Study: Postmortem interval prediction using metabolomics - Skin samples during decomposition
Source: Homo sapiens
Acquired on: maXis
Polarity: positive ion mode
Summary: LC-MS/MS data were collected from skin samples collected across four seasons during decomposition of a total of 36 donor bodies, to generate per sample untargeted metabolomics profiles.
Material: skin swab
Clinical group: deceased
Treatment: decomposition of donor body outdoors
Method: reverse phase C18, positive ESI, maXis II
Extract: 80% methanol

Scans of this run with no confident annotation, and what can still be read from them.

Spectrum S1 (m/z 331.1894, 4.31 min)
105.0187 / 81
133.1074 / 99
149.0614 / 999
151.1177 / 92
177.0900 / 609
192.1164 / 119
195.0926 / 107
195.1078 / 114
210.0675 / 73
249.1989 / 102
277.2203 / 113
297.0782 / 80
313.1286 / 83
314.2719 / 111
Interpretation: Tentative composition C20H27O4+.
Peaks:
- 177.0900 = C11H13O2+ (loss of C9H14O2)
- 149.0614 = C9H9O2+ (loss of C11H18O2)
- 105.0187 = C3H5O4+

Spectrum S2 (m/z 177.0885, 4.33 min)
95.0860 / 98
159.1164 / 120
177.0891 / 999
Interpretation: Composition C9H14NaO2+; not identified further. This ion alone may not settle the call.

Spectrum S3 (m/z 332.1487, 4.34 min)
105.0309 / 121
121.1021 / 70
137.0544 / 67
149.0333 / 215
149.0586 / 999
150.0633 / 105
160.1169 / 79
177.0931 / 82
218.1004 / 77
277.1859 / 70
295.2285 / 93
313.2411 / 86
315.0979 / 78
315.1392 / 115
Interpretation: Tentative composition C18H22NO5+.
Peaks:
- 218.1004 = C9H16NO5+ (loss of C9H6)
- 149.0586 = C9H9O2+ (loss of C9H13NO3)
- 121.1021 = C9H13+
Structure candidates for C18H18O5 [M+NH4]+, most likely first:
- Diethylene glycol dibenzoate, O=C(OCCOCCOC(=O)c1ccccc1)c1ccccc1: 0.15
- not listed: 0.85

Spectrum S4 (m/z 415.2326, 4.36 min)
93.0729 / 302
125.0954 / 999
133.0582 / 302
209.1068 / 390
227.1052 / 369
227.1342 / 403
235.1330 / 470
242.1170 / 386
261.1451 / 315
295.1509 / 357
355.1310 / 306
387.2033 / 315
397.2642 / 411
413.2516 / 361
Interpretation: Composition C21H35O8+; not identified further. This ion alone may not settle the call. Some main peaks are unassigned, so the spectrum may be mixed.

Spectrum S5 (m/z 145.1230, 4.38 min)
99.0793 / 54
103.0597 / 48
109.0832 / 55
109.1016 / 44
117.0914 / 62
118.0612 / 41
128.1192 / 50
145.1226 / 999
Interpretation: Likely formula C8H16O2 ([M+H]+, ion C8H17O2+).
Peaks:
- 145.1226 = C8H17O2+ (precursor)
- 117.0914 = C6H13O2+ (loss of C2H4)
- 109.1016 = C8H13+ (loss of 2 H2O)
- 99.0793 = C6H11O+ (loss of C2H6O)
Structure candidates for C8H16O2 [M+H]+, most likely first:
- ethyl hexanoate, CCCCCC(=O)OCC: 0.44
- Manzanate, CCCC(C)C(=O)OCC: 0.10
- Ethyl 4-methylvalerate, CCOC(=O)CCC(C)C: 0.07
- not listed: 0.39

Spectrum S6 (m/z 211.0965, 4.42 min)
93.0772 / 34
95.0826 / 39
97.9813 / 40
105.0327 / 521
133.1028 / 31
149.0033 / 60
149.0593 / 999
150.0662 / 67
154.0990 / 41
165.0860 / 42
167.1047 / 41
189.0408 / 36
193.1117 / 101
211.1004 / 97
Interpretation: [M+H]+ of C11H14O4, probably 2-(2-Hydroxyethoxy)ethyl benzoate, O=C(OCCOCCO)c1ccccc1. Class: Benzene and substituted derivatives. This scan alone may not settle the call.
Peaks:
- 149.0593 = C9H9O2+ (piece *CCOC(=O)c1ccccc1)
- 105.0327 = C7H5O+ benzoyl
Structure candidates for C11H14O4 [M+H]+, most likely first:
- 2-(2-Hydroxyethoxy)ethyl benzoate, O=C(OCCOCCO)c1ccccc1: 0.77
- not listed: 0.23

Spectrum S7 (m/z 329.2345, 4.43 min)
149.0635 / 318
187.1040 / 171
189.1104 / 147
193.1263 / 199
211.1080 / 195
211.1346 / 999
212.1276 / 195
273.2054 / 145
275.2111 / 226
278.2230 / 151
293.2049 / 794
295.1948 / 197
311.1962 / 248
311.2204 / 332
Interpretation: Tentative composition C18H33O5+. This scan alone may not settle the call. Some main peaks are unassigned, so the spectrum may be mixed.

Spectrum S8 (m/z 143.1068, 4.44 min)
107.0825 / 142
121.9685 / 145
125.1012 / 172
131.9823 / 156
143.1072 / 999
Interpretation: Likely formula C8H14O2 ([M+H]+, ion C8H15O2+).

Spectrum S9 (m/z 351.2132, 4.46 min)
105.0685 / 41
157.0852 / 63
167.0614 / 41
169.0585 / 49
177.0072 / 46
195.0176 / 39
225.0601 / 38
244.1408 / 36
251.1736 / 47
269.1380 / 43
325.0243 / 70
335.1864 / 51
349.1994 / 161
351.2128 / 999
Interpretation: Tentative composition C20H31O5+. This scan alone may not settle the call.

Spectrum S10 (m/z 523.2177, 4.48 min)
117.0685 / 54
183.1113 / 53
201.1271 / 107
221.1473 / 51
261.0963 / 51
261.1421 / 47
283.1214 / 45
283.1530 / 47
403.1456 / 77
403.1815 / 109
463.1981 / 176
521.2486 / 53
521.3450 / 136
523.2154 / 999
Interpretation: Losses from the precursor: C2H4O2 to 463.1981.

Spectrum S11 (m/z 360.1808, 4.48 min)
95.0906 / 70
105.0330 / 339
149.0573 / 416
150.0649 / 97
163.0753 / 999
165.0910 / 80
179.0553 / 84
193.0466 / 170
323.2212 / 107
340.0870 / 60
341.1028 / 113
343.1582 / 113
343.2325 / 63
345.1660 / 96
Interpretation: Tentative composition C20H26NO5+.
Peaks:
- 165.0910 = C10H13O2+ (loss of C10H13NO3)
- 163.0753 = C10H11O2+ (loss of C10H15NO3)
- 105.0330 = C7H5O+

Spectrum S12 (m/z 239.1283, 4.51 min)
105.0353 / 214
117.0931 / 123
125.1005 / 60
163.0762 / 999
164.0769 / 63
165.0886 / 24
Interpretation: Likely formula C13H18O4 ([M+H]+, ion C13H19O4+). Class: Benzene and substituted derivatives. This scan alone may not settle the call.
Peaks:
- 163.0762 = C10H11O2+ (loss of C3H8O2)
- 105.0353 = C7H5O+ (loss of C6H14O3)
Structure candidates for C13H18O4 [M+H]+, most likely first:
- 1-(2-hydroxypropoxy)propan-2-yl benzoate, CC(O)COCC(C)OC(=O)c1ccccc1: 0.17
- 1-(1-hydroxypropan-2-yloxy)propan-2-yl benzoate, CC(CO)OCC(C)OC(=O)c1ccccc1: 0.08
- 2-(2-hydroxypropoxy)propyl benzoate, CC(O)COC(C)COC(=O)c1ccccc1: 0.08
- 3-(3-hydroxypropoxy)propyl benzoate, O=C(OCCCOCCCO)c1ccccc1: 0.05
- 2-(1-hydroxypropan-2-yloxy)propyl benzoate, CC(CO)OC(C)COC(=O)c1ccccc1: 0.04
- not listed: 0.58

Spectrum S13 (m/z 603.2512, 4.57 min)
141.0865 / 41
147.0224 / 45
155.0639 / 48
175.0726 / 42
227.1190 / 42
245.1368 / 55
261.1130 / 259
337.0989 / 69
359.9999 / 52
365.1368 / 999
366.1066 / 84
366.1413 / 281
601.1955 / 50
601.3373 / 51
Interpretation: Formula candidates: C28H40N2NaO11+ (85% of fragment height).

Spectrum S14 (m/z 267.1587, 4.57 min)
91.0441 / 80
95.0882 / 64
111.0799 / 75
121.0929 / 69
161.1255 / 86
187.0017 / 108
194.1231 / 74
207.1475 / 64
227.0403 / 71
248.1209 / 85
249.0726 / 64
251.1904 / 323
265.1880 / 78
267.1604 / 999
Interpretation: Composition C15H23O4+; not identified further. This scan alone may not settle the call.

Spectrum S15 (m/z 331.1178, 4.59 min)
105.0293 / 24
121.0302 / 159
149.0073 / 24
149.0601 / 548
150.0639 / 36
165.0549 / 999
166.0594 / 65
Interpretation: Likely formula C18H18O6 ([M+H]+, ion C18H19O6+). Class: Benzene and substituted derivatives. This scan alone may not settle the call.
Peaks:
- 165.0549 = C9H9O3+ (loss of C9H10O3)
- 149.0601 = C9H9O2+ (loss of C9H10O4)
- 121.0302 = C7H5O2+
Structure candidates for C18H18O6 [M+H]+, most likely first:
- O=C(OCCOCCOC(=O)c1ccc(O)cc1)c1ccccc1 (in silico): 0.07
- O=C(OCCOCCOC(=O)c1ccccc1O)c1ccccc1 (in silico): 0.04
- not listed: 0.89

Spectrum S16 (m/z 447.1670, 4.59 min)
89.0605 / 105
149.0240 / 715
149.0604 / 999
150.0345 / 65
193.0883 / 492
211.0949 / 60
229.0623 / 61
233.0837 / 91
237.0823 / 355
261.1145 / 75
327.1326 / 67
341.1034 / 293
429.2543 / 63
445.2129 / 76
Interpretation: Formula candidates: C22H28N2O6P+ (84% of fragment height). Small ions: 89.0605 C4H9O2+.

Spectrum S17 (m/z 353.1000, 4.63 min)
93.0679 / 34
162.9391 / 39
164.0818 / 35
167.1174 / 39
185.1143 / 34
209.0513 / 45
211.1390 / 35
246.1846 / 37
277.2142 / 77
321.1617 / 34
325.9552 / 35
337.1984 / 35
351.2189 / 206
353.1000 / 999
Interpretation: Tentative composition C18H18NaO6+. This ion alone may not settle the call.

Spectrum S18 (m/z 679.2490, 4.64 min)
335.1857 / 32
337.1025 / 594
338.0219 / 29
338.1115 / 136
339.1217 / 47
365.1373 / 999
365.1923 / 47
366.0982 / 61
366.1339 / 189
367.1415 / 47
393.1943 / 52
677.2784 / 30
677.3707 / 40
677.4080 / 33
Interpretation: Formula candidates: C40H39O10+ (87% of fragment height).

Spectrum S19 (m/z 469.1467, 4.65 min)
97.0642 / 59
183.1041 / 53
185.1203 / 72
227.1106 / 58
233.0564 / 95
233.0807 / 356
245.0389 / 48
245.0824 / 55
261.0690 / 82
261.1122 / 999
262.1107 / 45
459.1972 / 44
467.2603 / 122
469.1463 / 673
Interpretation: Tentative composition C23H26NaO9+. This ion alone may not settle the call.
Peaks:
- 469.1463 = C23H26NaO9+ (precursor)
- 245.0824 = C14H13O4+
- 233.0564 = C14H10NaO2+
- 227.1106 = C8H19O7+

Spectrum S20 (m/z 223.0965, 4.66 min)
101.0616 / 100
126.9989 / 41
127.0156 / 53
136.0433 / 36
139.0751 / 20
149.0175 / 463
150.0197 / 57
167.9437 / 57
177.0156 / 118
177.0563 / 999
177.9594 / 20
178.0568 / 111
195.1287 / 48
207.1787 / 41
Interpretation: [M+H]+ of C12H14O4, probably Diethyl phthalate, CCOC(=O)c1ccccc1C(=O)OCC. This scan alone may not settle the call.
Peaks:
- 177.0563 = C10H9O3+ (loss of C2H6O)
Structure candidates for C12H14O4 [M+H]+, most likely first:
- Diethyl phthalate, CCOC(=O)c1ccccc1C(=O)OCC: 0.71
- 3,3-diethoxy-2-benzofuran-1-one, CCOC1(OCC)OC(=O)c2ccccc21: 0.05
- not listed: 0.24

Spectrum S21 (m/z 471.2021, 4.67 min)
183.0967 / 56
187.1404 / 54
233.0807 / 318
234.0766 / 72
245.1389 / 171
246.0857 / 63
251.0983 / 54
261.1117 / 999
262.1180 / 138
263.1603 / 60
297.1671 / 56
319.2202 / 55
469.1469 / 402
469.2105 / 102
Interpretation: Tentative composition C24H32NaO8+. This scan alone may not settle the call.
Peaks:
- 263.1603 = C14H24NaO3+
- 245.1389 = C12H21O5+

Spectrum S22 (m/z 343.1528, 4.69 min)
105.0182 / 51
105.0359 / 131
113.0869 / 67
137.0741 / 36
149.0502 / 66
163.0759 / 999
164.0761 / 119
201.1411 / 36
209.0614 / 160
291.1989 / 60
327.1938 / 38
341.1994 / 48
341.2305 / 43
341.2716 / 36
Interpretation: [M+H]+ of C20H22O5, probably Di(propylene glycol) dibenzoate, CC(COCC(C)OC(=O)c1ccccc1)OC(=O)c1ccccc1.
Peaks:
- 209.0614 = C14H9O2+ (loss of C6H14O3)
- 163.0759 = C10H11O2+ (piece *CC(C)OC(=O)c1ccccc1)
- 105.0182 = C3H5O4+
Structure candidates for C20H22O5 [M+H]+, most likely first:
- Di(propylene glycol) dibenzoate, CC(COCC(C)OC(=O)c1ccccc1)OC(=O)c1ccccc1: 0.79
- 2-(2-benzoyloxypropoxy)propyl benzoate, CC(COC(=O)c1ccccc1)OCC(C)OC(=O)c1ccccc1: 0.05
- not listed: 0.16

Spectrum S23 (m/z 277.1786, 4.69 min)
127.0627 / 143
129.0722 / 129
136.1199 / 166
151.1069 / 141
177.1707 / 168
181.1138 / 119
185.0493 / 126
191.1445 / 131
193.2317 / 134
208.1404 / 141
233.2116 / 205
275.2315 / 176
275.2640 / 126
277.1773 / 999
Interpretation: Tentative composition C15H26NaO3+. This scan alone may not settle the call. Some main peaks are unassigned, so the spectrum may be mixed.

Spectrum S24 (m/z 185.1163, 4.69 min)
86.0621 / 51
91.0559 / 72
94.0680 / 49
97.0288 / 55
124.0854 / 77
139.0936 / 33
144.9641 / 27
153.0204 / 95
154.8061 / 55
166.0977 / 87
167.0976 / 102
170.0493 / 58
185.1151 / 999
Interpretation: Tentative composition C10H17O3+. This scan alone may not settle the call.

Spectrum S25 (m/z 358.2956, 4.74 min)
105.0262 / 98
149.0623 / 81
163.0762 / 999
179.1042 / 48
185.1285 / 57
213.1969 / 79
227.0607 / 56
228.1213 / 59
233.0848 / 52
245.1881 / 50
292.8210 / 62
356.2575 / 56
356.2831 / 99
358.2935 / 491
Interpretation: Formula candidates: C20H40NO4+ (31% of fragment height).

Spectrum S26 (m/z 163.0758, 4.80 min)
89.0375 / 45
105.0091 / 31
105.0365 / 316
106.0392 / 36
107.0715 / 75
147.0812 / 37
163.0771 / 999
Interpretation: Composition C10H11O2+; not identified further. This scan alone may not settle the call.

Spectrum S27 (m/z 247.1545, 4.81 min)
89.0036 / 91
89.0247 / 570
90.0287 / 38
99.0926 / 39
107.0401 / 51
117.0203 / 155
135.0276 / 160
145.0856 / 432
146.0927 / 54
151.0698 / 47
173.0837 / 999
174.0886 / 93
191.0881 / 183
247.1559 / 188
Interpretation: Composition C12H23O5+; not identified further. This scan alone may not settle the call.

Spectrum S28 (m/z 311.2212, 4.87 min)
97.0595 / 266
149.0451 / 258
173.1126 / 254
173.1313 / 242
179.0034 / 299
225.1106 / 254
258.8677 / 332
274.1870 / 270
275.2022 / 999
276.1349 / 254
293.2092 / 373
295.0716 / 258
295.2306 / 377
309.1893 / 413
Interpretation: Tentative composition C18H31O4+. Some main peaks are unassigned, so the spectrum may be mixed.

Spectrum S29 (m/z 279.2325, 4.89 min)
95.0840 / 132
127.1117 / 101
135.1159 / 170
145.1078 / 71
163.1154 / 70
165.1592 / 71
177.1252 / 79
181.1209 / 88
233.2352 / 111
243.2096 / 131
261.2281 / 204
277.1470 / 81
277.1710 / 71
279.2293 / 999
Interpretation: Composition C18H31O2+; not identified further. This scan alone may not settle the call.
